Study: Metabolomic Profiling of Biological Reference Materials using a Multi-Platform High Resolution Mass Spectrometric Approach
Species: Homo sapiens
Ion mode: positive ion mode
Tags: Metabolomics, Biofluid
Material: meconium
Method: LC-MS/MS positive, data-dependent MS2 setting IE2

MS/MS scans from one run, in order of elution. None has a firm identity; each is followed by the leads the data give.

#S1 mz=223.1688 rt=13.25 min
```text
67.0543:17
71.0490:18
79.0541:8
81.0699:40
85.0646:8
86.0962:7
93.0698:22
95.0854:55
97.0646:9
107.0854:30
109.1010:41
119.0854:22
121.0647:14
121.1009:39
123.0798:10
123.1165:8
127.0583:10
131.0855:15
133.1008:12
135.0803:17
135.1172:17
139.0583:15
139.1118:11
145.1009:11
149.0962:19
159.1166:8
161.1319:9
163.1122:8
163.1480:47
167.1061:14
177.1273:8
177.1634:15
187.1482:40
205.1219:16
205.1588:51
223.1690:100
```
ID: Precursor loses H2O to 205.1588, 2 H2O to 187.1482, CH2O2 to 177.1634, C2H4O2 to 163.1480. By mass alone: 163.1480 C12H19+, 161.1319 C12H17+, 149.0962 C10H13O+, 139.1118 C9H15O+, 135.1172 C10H15+, 135.0803 C9H11O+, 133.1008 C10H13+, 123.1165 C9H15+, 121.1009 C9H13+, 121.0647 C8H9O+, 119.0854 C9H11+, 109.1010 C8H13+, 107.0854 C8H11+, 97.0646 C6H9O+, 95.0854 C7H11+, 93.0698 C7H9+, 86.0962 C5H12N+, 85.0646 C5H9O+, 81.0699 C6H9+, 79.0541 C6H7+, 71.0490 C4H7O+, 67.0543 C5H7+. No confident formula. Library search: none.

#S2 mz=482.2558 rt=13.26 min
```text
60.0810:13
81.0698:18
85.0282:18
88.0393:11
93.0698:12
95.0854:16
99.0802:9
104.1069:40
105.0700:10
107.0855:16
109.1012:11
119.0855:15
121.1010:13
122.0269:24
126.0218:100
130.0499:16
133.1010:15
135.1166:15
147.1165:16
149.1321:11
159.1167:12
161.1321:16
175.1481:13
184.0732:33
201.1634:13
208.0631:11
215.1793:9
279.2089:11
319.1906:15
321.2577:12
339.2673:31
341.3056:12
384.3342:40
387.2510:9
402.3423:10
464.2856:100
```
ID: By mass alone: 161.1321 C12H17+, 159.1167 C12H15+, 149.1321 C11H17+, 147.1165 C11H15+, 135.1166 C10H15+, 133.1010 C10H13+, 130.0499 C5H8NO3+, 121.1010 C9H13+, 119.0855 C9H11+, 109.1012 C8H13+, 107.0855 C8H11+, 105.0700 C8H9+, 104.1069 C5H14NO+, 99.0802 C6H11O+, 95.0854 C7H11+, 93.0698 C7H9+, 88.0393 C3H6NO2+, 85.0282 C4H5O2+, 81.0698 C6H9+, 60.0810 C3H10N+. Commonly read as 104.1069 (choline), 85.0282 (the acylcarnitine marker), though other structures fit. No confident formula. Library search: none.

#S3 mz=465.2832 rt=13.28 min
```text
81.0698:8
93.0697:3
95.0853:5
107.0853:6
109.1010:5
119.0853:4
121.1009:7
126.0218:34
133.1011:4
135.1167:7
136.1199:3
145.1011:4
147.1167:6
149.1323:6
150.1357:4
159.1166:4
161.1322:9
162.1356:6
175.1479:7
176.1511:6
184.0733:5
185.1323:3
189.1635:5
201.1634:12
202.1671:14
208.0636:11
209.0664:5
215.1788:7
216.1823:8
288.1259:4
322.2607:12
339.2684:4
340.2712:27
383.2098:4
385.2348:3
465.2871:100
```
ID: By mass alone: 161.1322 C12H17+, 159.1166 C12H15+, 149.1323 C11H17+, 147.1167 C11H15+, 145.1011 C11H13+, 135.1167 C10H15+, 133.1011 C10H13+, 121.1009 C9H13+, 119.0853 C9H11+, 109.1010 C8H13+, 107.0853 C8H11+, 95.0853 C7H11+, 93.0697 C7H9+, 81.0698 C6H9+. No confident formula. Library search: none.

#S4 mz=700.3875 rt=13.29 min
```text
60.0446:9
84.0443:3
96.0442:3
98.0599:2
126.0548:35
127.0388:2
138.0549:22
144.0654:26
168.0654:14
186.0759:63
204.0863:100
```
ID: Best ion formula, uncertain: C35H58NO13+.
Fragment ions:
  60.0446 C2H6NO+
  126.0548 C6H8NO2+
  138.0549 C7H8NO2+
  144.0654 C6H10NO3+
  168.0654 C8H10NO3+
  186.0759 C8H12NO4+
  204.0863 C8H14NO5+

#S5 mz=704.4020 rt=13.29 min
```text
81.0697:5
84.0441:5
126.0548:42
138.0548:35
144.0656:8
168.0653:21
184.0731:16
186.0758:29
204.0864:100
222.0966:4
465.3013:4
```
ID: By mass alone: 168.0653 C8H10NO3+, 144.0656 C6H10NO3+, 138.0548 C7H8NO2+, 126.0548 C6H8NO2+, 84.0441 C4H6NO+. Formula candidates: C35H62NO11S+ (90% of fragment height). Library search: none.

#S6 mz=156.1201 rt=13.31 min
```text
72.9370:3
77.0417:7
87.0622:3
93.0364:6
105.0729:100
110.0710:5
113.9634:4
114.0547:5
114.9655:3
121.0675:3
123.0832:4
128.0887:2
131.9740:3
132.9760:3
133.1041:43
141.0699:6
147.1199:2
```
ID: No confident formula. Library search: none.

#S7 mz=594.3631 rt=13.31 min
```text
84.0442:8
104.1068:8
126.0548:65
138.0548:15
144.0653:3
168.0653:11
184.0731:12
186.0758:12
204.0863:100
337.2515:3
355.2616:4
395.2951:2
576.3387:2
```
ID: Tentatively CC(=O)NC1C(OC2C=C3CC(O)CCC3(C)C3CCC4(C)C(C(C)CCC(=O)O)CCC4C23)OC(CO)C(O)C1O or a related isomer (C32H51NO9, [M+H]+). Class: Steroids and steroid derivatives.
Fragment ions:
  84.0442 C4H6NO+
  104.1068 C5H14NO+
  126.0548 C6H8NO2+
  138.0548 C7H8NO2+
  168.0653 C8H10NO3+
  184.0731 C9H12O4+•
  186.0758 C8H12NO4+
  204.0863 C8H14NO5+
Structure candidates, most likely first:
  CC(=O)NC1C(OC2C=C3CC(O)CCC3(C)C3CCC4(C)C(C(C)CCC(=O)O)CCC4C23)OC(CO)C(O)C1O as [M+H]+ (0.18)
  CC(=O)NC1C(OC2CCC3(C)C(C2)C(O)C(O)C2C4CCC(C(C)CCC(=O)O)C4(C)CCC23)OC(CO)C(O)C1O as [M+H-H2O]+ (0.08)
  other (0.74)

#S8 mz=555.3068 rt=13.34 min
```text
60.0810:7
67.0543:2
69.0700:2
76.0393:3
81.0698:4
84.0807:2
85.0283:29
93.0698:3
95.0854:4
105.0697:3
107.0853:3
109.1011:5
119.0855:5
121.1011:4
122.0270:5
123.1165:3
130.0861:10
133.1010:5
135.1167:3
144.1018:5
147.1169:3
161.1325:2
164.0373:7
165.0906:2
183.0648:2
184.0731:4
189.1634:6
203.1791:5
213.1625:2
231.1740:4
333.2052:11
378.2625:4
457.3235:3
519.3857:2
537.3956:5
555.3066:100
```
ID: By mass alone: 161.1325 C12H17+, 147.1169 C11H15+, 144.1018 C7H14NO2+, 135.1167 C10H15+, 133.1010 C10H13+, 130.0861 C6H12NO2+, 123.1165 C9H15+, 121.1011 C9H13+, 119.0855 C9H11+, 109.1011 C8H13+, 107.0853 C8H11+, 105.0697 C8H9+, 95.0854 C7H11+, 93.0698 C7H9+, 85.0283 C4H5O2+, 84.0807 C5H10N+, 81.0698 C6H9+, 76.0393 C2H6NO2+, 69.0700 C5H9+, 67.0543 C5H7+, 60.0810 C3H10N+. Commonly read as 85.0283 (the acylcarnitine marker), though other structures fit. Formula candidates: C28H47N2O7S+ (92% of fragment height). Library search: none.

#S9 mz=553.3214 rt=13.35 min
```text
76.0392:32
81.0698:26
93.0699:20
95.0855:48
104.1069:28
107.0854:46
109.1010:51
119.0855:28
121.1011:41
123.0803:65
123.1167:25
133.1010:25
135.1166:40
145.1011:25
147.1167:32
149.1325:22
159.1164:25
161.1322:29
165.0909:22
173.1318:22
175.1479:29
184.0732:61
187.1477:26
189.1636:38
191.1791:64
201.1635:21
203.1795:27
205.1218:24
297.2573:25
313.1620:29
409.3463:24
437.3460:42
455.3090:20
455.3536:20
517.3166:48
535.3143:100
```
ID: By mass alone: 173.1318 C13H17+, 161.1322 C12H17+, 159.1164 C12H15+, 149.1325 C11H17+, 147.1167 C11H15+, 145.1011 C11H13+, 135.1166 C10H15+, 133.1010 C10H13+, 123.1167 C9H15+, 123.0803 C8H11O+, 121.1011 C9H13+, 119.0855 C9H11+, 109.1010 C8H13+, 107.0854 C8H11+, 104.1069 C5H14NO+, 95.0855 C7H11+, 93.0699 C7H9+, 81.0698 C6H9+, 76.0392 C2H6NO2+. Commonly read as 104.1069 (choline), though other structures fit. No confident formula. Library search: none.

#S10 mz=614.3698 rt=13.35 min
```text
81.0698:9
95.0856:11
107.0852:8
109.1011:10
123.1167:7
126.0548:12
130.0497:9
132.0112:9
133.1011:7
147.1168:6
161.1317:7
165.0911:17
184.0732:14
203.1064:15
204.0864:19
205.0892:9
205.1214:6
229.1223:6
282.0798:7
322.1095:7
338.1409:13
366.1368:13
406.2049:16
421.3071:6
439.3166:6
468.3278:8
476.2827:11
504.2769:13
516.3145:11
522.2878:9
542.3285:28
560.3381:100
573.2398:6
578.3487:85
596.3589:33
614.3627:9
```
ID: Best ion formula, uncertain: C32H56NO8S+.
Fragment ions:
  81.0698 C6H9+
  95.0856 C7H11+
  107.0852 C8H11+
  109.1011 C8H13+
  123.1167 C9H15+
  126.0548 C6H8NO2+
  130.0497 C5H8NO3+
  132.0112 C4H6NO2S+
  133.1011 C10H13+
  147.1168 C11H15+
  161.1317 C12H17+
  165.0911 C10H13O2+
  184.0732 C9H12O4+•
  203.1064 C13H15O2+
  204.0864 C8H14NO5+
  205.1214 C13H17O2+
  229.1223 C15H17O2+
  282.0798 C13H16NO4S+
  322.1095 C16H20NO4S+
  338.1409 C17H24NO4S+
  468.3278 C30H46NOS+
  516.3145 C30H46NO4S+ (loss of C2H10O4)
  542.3285 C32H48NO4S+ (loss of H8O4)
  560.3381 C32H50NO5S+ (loss of 3 H2O)
  578.3487 C32H52NO6S+ (loss of 2 H2O)
  596.3589 C32H54NO7S+ (loss of H2O)

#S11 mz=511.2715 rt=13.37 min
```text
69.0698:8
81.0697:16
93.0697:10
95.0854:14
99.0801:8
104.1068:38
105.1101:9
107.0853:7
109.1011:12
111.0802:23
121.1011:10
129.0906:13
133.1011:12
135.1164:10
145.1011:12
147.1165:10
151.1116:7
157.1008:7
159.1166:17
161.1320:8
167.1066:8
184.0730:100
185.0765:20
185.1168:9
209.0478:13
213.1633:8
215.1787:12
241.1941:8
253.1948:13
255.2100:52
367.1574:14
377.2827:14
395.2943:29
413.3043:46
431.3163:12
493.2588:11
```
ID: Precursor loses SO3 to 431.3163. By mass alone: 167.1066 C10H15O2+, 161.1320 C12H17+, 159.1166 C12H15+, 157.1008 C12H13+, 151.1116 C10H15O+, 147.1165 C11H15+, 145.1011 C11H13+, 135.1164 C10H15+, 133.1011 C10H13+, 129.0906 C7H13O2+, 121.1011 C9H13+, 111.0802 C7H11O+, 109.1011 C8H13+, 107.0853 C8H11+, 104.1068 C5H14NO+, 99.0801 C6H11O+, 95.0854 C7H11+, 93.0697 C7H9+, 81.0697 C6H9+, 69.0698 C5H9+. Commonly read as 104.1068 (choline), though other structures fit. No confident formula. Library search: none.

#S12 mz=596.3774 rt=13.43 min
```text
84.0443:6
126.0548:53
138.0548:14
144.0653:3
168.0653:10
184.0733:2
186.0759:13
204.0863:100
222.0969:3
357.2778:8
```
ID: Tentatively CC(=O)NC1C(OC2CC3C4CCC(C(C)CCC(=O)O)C4(C)CCC3C3(C)CCC(O)CC23)OC(CO)C(O)C1O or a related isomer (C32H53NO9, [M+H]+). Class: Steroids and steroid derivatives.
Fragment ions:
  84.0443 C4H6NO+
  126.0548 C6H8NO2+
  138.0548 C7H8NO2+
  168.0653 C8H10NO3+
  186.0759 C8H12NO4+
  204.0863 C8H14NO5+
  357.2778 C24H37O2+
Structure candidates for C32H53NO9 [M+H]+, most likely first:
  CC(=O)NC1C(OC2CC3C4CCC(C(C)CCC(=O)O)C4(C)CCC3C3(C)CCC(O)CC23)OC(CO)C(O)C1O (0.05)
  CC(=O)NC1C(OC2CCC3(C)C(C2)CC(O)C2C3CCC3(C)C(C(C)CCC(=O)O)CCC23)OC(CO)C(O)C1O (0.05)
  CC(=O)NC1C(OC2CC3CC(O)CCC3(C)C3CCC4(C)C(C(C)CCC(=O)O)CCC4C23)OC(CO)C(O)C1O (0.05)
  CC(=O)NC1C(OC2CCC3(C)C(CCC4C3CC(O)C3(C)C(C(C)CCC(=O)O)CCC43)C2)OC(CO)C(O)C1O (0.05)
  CC(=O)NC1C(OC2CCC3(C)C(C2)C(O)CC2C4CCC(C(C)CCC(=O)O)C4(C)CCC23)OC(CO)C(O)C1O (0.04)
  other (0.76)

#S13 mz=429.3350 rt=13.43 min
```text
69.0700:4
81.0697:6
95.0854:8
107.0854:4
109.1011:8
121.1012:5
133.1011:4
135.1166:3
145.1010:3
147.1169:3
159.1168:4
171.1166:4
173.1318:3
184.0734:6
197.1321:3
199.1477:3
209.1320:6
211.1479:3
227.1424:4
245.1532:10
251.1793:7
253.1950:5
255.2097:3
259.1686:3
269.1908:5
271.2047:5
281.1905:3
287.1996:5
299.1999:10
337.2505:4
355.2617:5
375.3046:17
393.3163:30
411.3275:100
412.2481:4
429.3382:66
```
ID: The ion is C28H45O3+.

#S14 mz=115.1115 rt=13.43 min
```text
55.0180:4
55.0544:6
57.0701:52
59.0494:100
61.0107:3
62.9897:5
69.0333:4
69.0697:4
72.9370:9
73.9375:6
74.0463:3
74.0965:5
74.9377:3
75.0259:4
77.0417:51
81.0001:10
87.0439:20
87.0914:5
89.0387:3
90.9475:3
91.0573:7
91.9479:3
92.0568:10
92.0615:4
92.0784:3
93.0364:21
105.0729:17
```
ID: Ion C7H15O+, likely [M+H]+ of C7H14O; structure open.
Fragment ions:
  55.0544 C4H7+ (loss of C3H8O)
  57.0701 C4H9+ (loss of C3H6O)
  59.0494 C3H7O+ (loss of C4H8)
  69.0697 C5H9+ (loss of C2H6O)
Structure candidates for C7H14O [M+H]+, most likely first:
  Heptanal, CCCCCCC=O (0.06)
  2-prop-1-en-2-yloxybutane, C=C(C)OC(C)CC (0.04)
  4-methyl-2-hexanone, CCC(C)CC(C)=O (0.04)
  1-prop-1-en-2-yloxybutane, C=C(C)OCCCC (0.03)
  4,4-dimethylpentan-2-one, CC(=O)CC(C)(C)C (0.03)
  other (0.80)

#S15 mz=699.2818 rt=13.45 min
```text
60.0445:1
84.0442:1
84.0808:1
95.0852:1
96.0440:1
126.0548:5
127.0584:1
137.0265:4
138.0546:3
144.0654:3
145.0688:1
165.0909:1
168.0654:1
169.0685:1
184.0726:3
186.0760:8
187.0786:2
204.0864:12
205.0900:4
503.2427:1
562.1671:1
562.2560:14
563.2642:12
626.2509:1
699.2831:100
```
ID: By mass alone: 168.0654 C8H10NO3+, 144.0654 C6H10NO3+, 138.0546 C7H8NO2+, 126.0548 C6H8NO2+, 84.0808 C5H10N+, 60.0445 C2H6NO+. No confident formula. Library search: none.

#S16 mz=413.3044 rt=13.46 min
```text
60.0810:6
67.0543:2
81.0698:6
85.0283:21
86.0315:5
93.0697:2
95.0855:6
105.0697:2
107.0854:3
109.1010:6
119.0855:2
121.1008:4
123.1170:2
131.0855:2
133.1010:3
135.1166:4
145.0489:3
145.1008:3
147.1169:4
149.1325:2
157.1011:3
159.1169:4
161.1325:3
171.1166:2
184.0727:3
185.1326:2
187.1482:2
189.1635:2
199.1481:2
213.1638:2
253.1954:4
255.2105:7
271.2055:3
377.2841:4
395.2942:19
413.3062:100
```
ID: Precursor loses H2O to 395.2942, 2 H2O to 377.2841. By mass alone: 171.1166 C13H15+, 161.1325 C12H17+, 159.1169 C12H15+, 157.1011 C12H13+, 149.1325 C11H17+, 147.1169 C11H15+, 145.1008 C11H13+, 135.1166 C10H15+, 133.1010 C10H13+, 131.0855 C10H11+, 123.1170 C9H15+, 121.1008 C9H13+, 119.0855 C9H11+, 109.1010 C8H13+, 107.0854 C8H11+, 105.0697 C8H9+, 95.0855 C7H11+, 93.0697 C7H9+, 85.0283 C4H5O2+, 81.0698 C6H9+, 67.0543 C5H7+, 60.0810 C3H10N+. Commonly read as 85.0283 (the acylcarnitine marker), though other structures fit. No confident formula. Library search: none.
